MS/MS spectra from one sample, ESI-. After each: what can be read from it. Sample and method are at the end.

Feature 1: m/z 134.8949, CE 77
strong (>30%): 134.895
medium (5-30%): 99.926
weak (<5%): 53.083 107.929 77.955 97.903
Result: Likely inorganic or metal-containing ion. (p = 0.65). Observed at 14.8 min.

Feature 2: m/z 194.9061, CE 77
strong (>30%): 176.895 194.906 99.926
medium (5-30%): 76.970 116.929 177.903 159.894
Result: Likely inorganic or metal-containing ion. (p = 0.80). Observed at 14.8 min.

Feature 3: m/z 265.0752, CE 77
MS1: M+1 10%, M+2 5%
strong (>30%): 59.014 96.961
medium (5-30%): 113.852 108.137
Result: Ion formula probably C10H17O6S-. (p = 0.60). Observed at 14.8 min.
Fragment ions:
- 59.014 C2H3O2-
- 96.961 HO4S-

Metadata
Sample origin: Escherichia coli
Mass spectrometer: Thermo Orbitrap Exploris 240
Time: 4 h
Strain: clinical isolate
Dose: 4x MIC
Material: bacterial cell pellet
Data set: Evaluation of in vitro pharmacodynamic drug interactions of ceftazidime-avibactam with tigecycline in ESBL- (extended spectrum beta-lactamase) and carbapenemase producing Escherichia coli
